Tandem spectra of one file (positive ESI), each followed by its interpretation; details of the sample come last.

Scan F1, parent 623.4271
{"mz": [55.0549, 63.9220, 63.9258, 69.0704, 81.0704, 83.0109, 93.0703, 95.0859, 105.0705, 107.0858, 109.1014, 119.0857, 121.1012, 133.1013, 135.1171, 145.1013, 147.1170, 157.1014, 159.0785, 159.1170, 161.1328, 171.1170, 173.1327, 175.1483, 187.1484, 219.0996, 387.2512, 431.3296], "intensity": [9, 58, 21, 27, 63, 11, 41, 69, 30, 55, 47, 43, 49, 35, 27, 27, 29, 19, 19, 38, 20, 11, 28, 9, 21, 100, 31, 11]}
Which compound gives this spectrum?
Small ions: 173.1327 C13H17+, 171.1170 C13H15+, 161.1328 C12H17+, 159.1170 C12H15+, 157.1014 C12H13+, 147.1170 C11H15+, 145.1013 C11H13+, 135.1171 C10H15+, 133.1013 C10H13+, 119.0857 C9H11+, 109.1014 C8H13+, 107.0858 C8H11+, 105.0705 C8H9+, 95.0859 C7H11+, 93.0703 C7H9+, 81.0704 C6H9+, 69.0704 C5H9+. Observed at 8.1 min.

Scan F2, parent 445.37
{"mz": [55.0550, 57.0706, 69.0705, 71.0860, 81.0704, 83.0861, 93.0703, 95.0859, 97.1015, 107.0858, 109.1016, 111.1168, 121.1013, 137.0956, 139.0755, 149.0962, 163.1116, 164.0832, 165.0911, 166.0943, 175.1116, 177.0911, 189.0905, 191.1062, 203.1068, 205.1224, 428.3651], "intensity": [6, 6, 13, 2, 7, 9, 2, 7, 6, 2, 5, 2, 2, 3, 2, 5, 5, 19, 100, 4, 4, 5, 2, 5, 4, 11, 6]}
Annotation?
Small ions: 149.0962 C10H13O+, 97.1015 C7H13+, 95.0859 C7H11+, 83.0861 C6H11+, 81.0704 C6H9+. Observed at 8.2 min.

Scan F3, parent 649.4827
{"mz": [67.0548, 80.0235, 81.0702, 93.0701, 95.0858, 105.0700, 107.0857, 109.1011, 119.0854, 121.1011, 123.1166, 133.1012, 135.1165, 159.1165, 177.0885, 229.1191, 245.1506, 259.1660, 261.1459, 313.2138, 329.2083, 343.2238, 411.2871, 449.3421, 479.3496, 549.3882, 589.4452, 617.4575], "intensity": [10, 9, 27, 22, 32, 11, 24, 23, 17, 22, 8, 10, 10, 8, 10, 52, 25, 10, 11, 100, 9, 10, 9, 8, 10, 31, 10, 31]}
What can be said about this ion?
Small ions: 159.1165 C12H15+, 135.1165 C10H15+, 133.1012 C10H13+, 123.1166 C9H15+, 119.0854 C9H11+, 109.1011 C8H13+, 107.0857 C8H11+, 105.0700 C8H9+, 95.0858 C7H11+, 93.0701 C7H9+, 81.0702 C6H9+. Observed at 8.2 min.

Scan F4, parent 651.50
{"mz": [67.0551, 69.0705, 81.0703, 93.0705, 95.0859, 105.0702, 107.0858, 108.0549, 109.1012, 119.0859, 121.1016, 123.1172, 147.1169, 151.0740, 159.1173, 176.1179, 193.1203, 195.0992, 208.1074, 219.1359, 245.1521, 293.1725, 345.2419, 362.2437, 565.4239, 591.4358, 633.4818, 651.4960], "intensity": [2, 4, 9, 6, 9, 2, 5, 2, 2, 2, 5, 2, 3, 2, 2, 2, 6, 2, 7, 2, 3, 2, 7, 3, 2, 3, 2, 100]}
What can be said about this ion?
Small ions: 159.1173 C12H15+, 147.1169 C11H15+, 123.1172 C9H15+, 119.0859 C9H11+, 109.1012 C8H13+, 107.0858 C8H11+, 105.0702 C8H9+, 95.0859 C7H11+, 93.0705 C7H9+, 81.0703 C6H9+, 69.0705 C5H9+. Observed at 8.1 min.

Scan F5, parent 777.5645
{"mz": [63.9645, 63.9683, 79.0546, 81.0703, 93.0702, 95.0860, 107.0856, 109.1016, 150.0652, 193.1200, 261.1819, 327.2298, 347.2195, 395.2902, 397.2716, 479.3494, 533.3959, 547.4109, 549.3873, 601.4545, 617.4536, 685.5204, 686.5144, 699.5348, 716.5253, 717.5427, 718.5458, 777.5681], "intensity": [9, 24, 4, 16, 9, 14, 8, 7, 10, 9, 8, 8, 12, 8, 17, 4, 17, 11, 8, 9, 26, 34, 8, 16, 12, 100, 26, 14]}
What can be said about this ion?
Small ions: 109.1016 C8H13+, 107.0856 C8H11+, 95.0860 C7H11+, 93.0702 C7H9+, 81.0703 C6H9+. Observed at 8.2 min.

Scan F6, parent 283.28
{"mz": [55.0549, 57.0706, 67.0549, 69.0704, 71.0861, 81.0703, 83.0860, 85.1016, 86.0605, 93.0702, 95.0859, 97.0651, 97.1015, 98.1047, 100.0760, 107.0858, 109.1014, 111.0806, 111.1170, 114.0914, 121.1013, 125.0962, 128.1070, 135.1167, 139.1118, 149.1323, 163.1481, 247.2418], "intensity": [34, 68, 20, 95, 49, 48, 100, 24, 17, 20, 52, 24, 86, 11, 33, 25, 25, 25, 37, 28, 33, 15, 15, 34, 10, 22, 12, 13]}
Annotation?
Small ions: 83.0860 C6H11+, 81.0703 C6H9+, 71.0861 C5H11+, 69.0704 C5H9+. Observed at 8.1 min.

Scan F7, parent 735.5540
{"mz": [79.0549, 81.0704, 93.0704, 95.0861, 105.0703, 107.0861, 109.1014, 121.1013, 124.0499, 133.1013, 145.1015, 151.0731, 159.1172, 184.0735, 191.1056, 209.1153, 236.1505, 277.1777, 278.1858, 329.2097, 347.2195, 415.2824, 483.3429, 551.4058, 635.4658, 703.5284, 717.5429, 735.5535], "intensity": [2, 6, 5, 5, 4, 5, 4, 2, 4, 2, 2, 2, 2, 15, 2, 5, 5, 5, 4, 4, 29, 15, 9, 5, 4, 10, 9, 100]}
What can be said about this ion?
Small ions: 159.1172 C12H15+, 145.1015 C11H13+, 133.1013 C10H13+, 109.1014 C8H13+, 107.0861 C8H11+, 105.0703 C8H9+, 95.0861 C7H11+, 93.0704 C7H9+, 81.0704 C6H9+. Observed at 8.1 min.

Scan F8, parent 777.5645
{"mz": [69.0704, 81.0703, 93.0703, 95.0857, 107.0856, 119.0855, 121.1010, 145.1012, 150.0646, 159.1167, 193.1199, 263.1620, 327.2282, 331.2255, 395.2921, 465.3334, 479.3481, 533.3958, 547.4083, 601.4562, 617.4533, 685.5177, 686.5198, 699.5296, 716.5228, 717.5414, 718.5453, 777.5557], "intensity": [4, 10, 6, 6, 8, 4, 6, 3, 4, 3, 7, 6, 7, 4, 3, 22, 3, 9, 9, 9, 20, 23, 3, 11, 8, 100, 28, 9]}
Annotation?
Small ions: 107.0856 C8H11+, 95.0857 C7H11+, 93.0703 C7H9+, 81.0703 C6H9+. Observed at 8.1 min.

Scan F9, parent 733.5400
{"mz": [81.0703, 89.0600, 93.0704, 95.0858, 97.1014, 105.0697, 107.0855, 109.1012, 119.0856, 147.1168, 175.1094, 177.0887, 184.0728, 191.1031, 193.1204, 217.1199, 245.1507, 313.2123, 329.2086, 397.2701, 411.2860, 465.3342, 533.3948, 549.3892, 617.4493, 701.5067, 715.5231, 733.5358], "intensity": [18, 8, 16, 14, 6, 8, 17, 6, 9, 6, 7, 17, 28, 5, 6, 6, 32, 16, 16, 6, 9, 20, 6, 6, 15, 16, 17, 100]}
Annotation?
Small ions: 147.1168 C11H15+, 119.0856 C9H11+, 109.1012 C8H13+, 107.0855 C8H11+, 105.0697 C8H9+, 97.1014 C7H13+, 95.0858 C7H11+, 93.0704 C7H9+, 89.0600 C4H9O2+, 81.0703 C6H9+. Commonly read as 89.0600 (polyethylene glycol unit), though other structures fit. Observed at 8.1 min.

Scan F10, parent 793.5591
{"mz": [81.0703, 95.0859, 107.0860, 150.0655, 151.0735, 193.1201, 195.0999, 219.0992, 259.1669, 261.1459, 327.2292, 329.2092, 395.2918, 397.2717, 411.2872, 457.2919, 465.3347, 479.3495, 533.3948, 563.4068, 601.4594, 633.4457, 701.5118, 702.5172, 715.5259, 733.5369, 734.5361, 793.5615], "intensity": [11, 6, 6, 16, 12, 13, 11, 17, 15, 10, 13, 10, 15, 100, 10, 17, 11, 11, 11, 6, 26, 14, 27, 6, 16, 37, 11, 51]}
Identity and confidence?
Small ions: 107.0860 C8H11+, 95.0859 C7H11+, 81.0703 C6H9+. Observed at 8.1 min.

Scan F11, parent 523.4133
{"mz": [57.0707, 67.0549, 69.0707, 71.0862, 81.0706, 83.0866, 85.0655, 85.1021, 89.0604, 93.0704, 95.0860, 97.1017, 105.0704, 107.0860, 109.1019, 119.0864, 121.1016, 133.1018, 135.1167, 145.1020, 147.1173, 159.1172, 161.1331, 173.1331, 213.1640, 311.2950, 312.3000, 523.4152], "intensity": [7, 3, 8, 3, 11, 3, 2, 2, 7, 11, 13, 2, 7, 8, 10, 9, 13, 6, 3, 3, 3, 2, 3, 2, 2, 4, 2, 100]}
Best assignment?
Small ions: 173.1331 C13H17+, 161.1331 C12H17+, 159.1172 C12H15+, 147.1173 C11H15+, 135.1167 C10H15+, 133.1018 C10H13+, 107.0860 C8H11+, 105.0704 C8H9+, 97.1017 C7H13+, 95.0860 C7H11+, 93.0704 C7H9+. Observed at 8.2 min.

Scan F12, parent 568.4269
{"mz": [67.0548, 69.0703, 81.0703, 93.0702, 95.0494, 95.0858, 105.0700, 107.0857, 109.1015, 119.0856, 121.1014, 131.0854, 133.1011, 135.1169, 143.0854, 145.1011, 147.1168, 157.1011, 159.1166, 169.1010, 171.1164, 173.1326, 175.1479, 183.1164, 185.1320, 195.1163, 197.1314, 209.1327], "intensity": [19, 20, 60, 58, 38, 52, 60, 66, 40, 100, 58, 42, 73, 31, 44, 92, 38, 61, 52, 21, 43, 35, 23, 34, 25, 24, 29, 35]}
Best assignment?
Small ions: 173.1326 C13H17+, 169.1010 C13H13+, 159.1166 C12H15+, 157.1011 C12H13+, 147.1168 C11H15+, 145.1011 C11H13+, 143.0854 C11H11+, 135.1169 C10H15+, 133.1011 C10H13+, 131.0854 C10H11+, 119.0856 C9H11+, 109.1015 C8H13+, 107.0857 C8H11+, 105.0700 C8H9+, 95.0858 C7H11+, 95.0494 C6H7O+, 93.0702 C7H9+, 81.0703 C6H9+, 69.0703 C5H9+, 67.0548 C5H7+. Observed at 8.1 min.

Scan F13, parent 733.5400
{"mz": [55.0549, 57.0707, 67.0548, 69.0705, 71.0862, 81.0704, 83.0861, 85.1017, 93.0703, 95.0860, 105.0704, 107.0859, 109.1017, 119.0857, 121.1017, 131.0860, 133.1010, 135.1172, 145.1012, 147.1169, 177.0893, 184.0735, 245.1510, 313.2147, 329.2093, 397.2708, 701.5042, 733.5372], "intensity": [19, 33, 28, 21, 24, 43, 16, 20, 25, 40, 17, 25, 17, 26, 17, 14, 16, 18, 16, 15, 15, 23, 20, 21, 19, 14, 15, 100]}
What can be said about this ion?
Small ions: 147.1169 C11H15+, 145.1012 C11H13+, 135.1172 C10H15+, 133.1010 C10H13+, 131.0860 C10H11+, 119.0857 C9H11+, 109.1017 C8H13+, 107.0859 C8H11+, 105.0704 C8H9+, 95.0860 C7H11+, 93.0703 C7H9+, 85.1017 C6H13+, 83.0861 C6H11+, 81.0704 C6H9+, 67.0548 C5H7+. Observed at 8.1 min.

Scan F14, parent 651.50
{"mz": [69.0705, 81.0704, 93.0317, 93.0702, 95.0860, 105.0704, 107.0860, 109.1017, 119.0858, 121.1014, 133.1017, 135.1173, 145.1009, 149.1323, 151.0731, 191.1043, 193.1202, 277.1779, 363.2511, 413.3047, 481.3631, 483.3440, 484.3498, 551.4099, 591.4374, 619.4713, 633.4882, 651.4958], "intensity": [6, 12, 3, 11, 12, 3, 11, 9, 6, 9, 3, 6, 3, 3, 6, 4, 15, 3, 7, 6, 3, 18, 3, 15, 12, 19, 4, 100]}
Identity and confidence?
Small ions: 149.1323 C11H17+, 145.1009 C11H13+, 135.1173 C10H15+, 133.1017 C10H13+, 119.0858 C9H11+, 109.1017 C8H13+, 107.0860 C8H11+, 105.0704 C8H9+, 95.0860 C7H11+, 93.0702 C7H9+, 81.0704 C6H9+. Observed at 8.2 min.

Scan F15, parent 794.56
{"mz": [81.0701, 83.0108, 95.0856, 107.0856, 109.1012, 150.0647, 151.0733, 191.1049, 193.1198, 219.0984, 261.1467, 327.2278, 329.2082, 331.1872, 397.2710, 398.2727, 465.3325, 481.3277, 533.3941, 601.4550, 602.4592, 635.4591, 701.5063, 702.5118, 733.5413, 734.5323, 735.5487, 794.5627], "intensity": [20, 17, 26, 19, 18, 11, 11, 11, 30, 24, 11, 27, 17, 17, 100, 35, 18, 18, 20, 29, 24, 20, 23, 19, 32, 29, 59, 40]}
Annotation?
Small ions: 109.1012 C8H13+, 107.0856 C8H11+, 95.0856 C7H11+, 81.0701 C6H9+. Observed at 8.1 min.

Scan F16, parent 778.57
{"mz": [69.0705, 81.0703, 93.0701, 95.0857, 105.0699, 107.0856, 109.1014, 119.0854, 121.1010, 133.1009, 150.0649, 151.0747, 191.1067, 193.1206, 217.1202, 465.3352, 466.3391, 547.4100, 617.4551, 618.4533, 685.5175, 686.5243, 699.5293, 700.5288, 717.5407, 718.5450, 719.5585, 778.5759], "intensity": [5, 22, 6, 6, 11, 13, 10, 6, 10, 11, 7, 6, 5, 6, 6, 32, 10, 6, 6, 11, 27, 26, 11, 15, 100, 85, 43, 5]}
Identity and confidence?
Small ions: 133.1009 C10H13+, 119.0854 C9H11+, 109.1014 C8H13+, 107.0856 C8H11+, 105.0699 C8H9+, 95.0857 C7H11+, 93.0701 C7H9+, 81.0703 C6H9+. Observed at 8.1 min.

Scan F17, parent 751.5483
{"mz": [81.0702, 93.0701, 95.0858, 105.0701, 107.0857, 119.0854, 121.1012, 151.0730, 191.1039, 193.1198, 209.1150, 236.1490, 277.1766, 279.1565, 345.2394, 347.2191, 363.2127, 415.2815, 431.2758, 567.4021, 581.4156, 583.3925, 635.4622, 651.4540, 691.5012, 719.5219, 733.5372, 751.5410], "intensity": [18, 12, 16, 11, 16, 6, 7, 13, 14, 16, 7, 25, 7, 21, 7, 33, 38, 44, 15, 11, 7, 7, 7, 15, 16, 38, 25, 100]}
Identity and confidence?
Small ions: 119.0854 C9H11+, 107.0857 C8H11+, 105.0701 C8H9+, 95.0858 C7H11+, 93.0701 C7H9+, 81.0702 C6H9+. Observed at 8.1 min.

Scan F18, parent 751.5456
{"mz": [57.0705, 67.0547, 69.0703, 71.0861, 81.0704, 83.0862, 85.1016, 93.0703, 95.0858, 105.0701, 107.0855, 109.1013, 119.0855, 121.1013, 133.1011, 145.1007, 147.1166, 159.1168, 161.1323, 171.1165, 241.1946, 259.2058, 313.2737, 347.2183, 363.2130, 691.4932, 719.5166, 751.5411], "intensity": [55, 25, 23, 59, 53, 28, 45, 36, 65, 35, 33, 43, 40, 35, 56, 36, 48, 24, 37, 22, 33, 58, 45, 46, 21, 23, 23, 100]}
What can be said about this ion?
Small ions: 171.1165 C13H15+, 161.1323 C12H17+, 159.1168 C12H15+, 147.1166 C11H15+, 133.1011 C10H13+, 119.0855 C9H11+, 109.1013 C8H13+, 107.0855 C8H11+, 105.0701 C8H9+, 95.0858 C7H11+, 93.0703 C7H9+, 85.1016 C6H13+, 81.0704 C6H9+, 71.0861 C5H11+, 69.0703 C5H9+, 67.0547 C5H7+. Observed at 8.1 min.

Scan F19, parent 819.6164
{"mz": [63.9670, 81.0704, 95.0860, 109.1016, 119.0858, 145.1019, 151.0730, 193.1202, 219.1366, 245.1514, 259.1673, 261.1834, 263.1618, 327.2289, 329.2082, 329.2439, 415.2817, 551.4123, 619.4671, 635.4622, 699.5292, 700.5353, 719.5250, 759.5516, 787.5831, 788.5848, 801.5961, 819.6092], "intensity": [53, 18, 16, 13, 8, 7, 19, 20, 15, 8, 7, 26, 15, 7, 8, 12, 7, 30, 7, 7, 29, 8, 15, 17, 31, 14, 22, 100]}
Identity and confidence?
Small ions: 119.0858 C9H11+, 109.1016 C8H13+, 95.0860 C7H11+, 81.0704 C6H9+. Observed at 8.2 min.

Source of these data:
Sample origin: Euphorbiaceae
Acquired on: Q-Exactive Plus
Preparation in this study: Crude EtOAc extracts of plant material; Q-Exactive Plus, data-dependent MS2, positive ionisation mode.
Method: Q-Exactive Plus, ddMS2, positive mode
Material: plant crude extract
Extract: ethyl acetate
Setting: New Caledonia
Title: New Caledonian Euphorbiaceae part1
Tags: euphorbiaceae, new-caledonia
Accession: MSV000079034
